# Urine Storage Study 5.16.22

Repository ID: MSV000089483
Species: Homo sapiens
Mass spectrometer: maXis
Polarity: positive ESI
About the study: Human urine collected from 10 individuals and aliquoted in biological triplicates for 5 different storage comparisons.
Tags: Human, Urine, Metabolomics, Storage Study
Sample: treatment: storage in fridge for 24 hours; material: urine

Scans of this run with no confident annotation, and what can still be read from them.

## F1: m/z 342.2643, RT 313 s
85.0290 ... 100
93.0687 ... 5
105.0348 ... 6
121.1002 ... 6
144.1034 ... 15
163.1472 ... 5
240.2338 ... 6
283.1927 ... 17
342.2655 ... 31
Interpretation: Ion formula C19H36NO4+; adduct and structure open. Class: Fatty Acyls. This scan alone may not settle the call.
Annotated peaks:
  m/z 85.0290 C4H5O2+
  m/z 342.2655 precursor

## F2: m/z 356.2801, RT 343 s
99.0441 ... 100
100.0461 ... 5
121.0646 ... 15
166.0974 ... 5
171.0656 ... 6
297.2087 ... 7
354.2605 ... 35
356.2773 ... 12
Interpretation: Tentative composition C20H38NO4+.
Annotated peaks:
  m/z 99.0441 C5H7O2+
  m/z 121.0646 C8H9O+
  m/z 171.0656 C8H11O4+
  m/z 356.2773 precursor

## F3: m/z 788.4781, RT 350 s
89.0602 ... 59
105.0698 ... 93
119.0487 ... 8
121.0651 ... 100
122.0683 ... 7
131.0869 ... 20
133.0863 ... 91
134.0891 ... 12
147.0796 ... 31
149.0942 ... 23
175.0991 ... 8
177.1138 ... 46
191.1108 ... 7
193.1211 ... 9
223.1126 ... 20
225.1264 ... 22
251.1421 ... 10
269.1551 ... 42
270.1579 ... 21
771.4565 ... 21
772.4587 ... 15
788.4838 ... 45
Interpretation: Ion C40H70NO14+, likely [M+NH4]+ of C40H66O14; structure open.
Annotated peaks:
  m/z 89.0602 C4H9O2+
  m/z 105.0698 C8H9+
  m/z 119.0487 C8H7O+
  m/z 121.0651 C8H9O+
  m/z 133.0863 C6H13O3+
  m/z 223.1126 C16H15O+
  m/z 771.4565 C40H67O14+ loss of NH3
  m/z 772.4587 C40H68O14+•
  m/z 788.4838 precursor

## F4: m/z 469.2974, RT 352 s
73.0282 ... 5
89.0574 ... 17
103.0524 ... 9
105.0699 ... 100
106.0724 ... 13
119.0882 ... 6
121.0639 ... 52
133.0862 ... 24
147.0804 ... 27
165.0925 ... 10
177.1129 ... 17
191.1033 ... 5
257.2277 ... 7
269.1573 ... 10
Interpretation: Low-mass fragments fit 133.0862 C6H13O3+, 105.0699 C8H9+, 73.0282 C3H5O2+. Possible markers: 133.0862 (polyethylene glycol unit). No formula scored well. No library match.

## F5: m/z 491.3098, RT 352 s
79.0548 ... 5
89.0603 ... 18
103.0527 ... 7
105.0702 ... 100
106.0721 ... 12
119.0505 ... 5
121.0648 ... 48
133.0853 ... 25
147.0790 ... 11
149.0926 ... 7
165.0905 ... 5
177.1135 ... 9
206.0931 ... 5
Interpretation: Low-mass fragments fit 149.0926 C5H13N2O3+, 121.0648 C8H9O+, 105.0702 C8H9+, 89.0603 C4H9O2+. Possible markers: 89.0603 (polyethylene glycol unit). No formula scored well. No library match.

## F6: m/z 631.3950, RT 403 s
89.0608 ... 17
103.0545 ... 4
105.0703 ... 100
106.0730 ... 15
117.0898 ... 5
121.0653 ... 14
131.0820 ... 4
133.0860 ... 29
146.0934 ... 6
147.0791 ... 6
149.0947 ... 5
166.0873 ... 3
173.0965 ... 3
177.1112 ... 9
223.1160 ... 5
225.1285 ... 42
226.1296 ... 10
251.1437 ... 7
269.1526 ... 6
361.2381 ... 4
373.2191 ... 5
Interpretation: Low-mass fragments fit 133.0860 C6H13O3+, 121.0653 C8H9O+, 105.0703 C8H9+. Possible markers: 133.0860 (polyethylene glycol unit). No formula scored well. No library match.

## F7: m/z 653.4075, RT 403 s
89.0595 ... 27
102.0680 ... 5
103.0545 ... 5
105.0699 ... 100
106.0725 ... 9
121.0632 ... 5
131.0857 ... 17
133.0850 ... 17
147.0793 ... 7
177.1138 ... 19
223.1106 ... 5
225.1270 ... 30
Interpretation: Low-mass fragments fit 131.0857 C10H11+, 105.0699 C8H9+, 103.0545 C8H7+, 89.0595 C4H9O2+. Possible markers: 89.0595 (polyethylene glycol unit). No formula scored well. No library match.

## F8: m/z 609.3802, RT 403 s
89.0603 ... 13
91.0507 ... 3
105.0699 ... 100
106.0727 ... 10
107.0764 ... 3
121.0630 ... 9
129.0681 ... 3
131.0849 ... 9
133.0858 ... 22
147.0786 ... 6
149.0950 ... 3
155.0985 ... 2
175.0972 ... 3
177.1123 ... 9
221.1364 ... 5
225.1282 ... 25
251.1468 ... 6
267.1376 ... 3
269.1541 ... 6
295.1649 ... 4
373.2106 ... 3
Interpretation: Low-mass fragments fit 133.0858 C6H13O3+, 105.0699 C8H9+, 89.0603 C4H9O2+. Possible markers: 133.0858 (polyethylene glycol unit). No formula scored well. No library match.

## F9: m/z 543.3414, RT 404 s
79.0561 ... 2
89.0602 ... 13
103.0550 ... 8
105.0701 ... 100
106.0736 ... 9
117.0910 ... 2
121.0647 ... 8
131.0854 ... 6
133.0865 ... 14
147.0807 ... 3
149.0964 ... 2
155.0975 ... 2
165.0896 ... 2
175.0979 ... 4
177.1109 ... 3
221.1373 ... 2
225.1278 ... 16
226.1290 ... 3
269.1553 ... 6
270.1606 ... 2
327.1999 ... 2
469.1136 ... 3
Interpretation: Low-mass fragments fit 133.0865 C6H13O3+, 131.0854 C10H11+, 121.0647 C8H9O+, 105.0701 C8H9+, 103.0550 C8H7+, 89.0602 C4H9O2+. No formula scored well. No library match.

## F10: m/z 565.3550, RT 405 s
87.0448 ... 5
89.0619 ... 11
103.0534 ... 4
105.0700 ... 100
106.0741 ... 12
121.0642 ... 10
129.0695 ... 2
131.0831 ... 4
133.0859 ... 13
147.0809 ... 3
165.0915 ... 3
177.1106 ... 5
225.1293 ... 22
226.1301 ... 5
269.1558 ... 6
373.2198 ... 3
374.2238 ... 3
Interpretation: Low-mass fragments fit 133.0859 C6H13O3+, 105.0700 C8H9+, 87.0448 C4H7O2+. No formula scored well. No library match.

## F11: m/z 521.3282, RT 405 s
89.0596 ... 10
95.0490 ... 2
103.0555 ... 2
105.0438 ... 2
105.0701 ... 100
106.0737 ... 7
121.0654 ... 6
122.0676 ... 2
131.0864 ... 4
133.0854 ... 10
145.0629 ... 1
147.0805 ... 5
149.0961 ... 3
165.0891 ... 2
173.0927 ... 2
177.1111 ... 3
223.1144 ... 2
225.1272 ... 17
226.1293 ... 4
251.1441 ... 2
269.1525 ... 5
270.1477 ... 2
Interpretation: Low-mass fragments fit 121.0654 C8H9O+, 105.0701 C8H9+, 89.0596 C4H9O2+. No formula scored well. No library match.

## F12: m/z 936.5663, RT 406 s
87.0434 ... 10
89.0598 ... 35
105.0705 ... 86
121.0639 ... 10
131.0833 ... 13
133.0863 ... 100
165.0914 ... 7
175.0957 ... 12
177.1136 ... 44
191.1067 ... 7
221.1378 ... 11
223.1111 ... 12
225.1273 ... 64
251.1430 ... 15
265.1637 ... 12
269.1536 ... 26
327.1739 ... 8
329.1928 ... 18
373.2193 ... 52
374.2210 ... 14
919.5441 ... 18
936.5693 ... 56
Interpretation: Low-mass fragments fit 165.0914 C10H13O2+, 133.0863 C6H13O3+, 105.0705 C8H9+, 89.0598 C4H9O2+. Possible markers: 133.0863 (polyethylene glycol unit), 89.0598 (polyethylene glycol unit). No formula scored well. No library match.

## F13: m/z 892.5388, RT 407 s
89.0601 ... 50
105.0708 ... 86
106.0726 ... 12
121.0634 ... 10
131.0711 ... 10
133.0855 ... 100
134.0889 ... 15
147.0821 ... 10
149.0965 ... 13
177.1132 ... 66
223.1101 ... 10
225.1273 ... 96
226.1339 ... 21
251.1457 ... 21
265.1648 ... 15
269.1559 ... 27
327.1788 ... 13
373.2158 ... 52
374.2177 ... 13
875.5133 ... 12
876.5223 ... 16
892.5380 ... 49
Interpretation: Ion C48H78NO14+, likely [M+NH4]+ of C48H74O14; structure open. Class: Benzene and substituted derivatives.
Annotated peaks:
  m/z 105.0708 C8H9+
  m/z 131.0711 C6H11O3+
  m/z 149.0965 C10H13O+
  m/z 225.1273 C16H17O+
  m/z 265.1648 C12H25O6+
  m/z 373.2158 C26H29O2+
  m/z 875.5133 C48H75O14+ loss of NH3
  m/z 876.5223 C48H76O14+•
  m/z 892.5380 precursor
Ranked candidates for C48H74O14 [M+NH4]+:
  0.30 CC(c1ccccc1)c1ccc(OCCOCCOCCOCCOCCOCCOCCOCCOCCOCCOCCOCCOCCO)c(C(C)c2ccccc2)c1
  0.70 something else

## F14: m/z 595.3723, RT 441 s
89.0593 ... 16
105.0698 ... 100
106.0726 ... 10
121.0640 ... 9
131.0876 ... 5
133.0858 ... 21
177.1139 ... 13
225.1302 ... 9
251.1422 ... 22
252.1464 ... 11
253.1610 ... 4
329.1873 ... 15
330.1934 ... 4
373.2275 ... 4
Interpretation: Low-mass fragments fit 133.0858 C6H13O3+, 105.0698 C8H9+, 89.0593 C4H9O2+. Possible markers: 133.0858 (polyethylene glycol unit), 89.0593 (polyethylene glycol unit). No formula scored well. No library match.

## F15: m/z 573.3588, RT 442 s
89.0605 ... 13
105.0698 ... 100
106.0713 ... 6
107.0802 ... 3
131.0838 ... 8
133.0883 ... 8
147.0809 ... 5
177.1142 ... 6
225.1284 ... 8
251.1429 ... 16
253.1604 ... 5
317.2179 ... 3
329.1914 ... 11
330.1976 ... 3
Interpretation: Low-mass fragments fit 105.0698 C8H9+, 89.0605 C4H9O2+. No formula scored well. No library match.
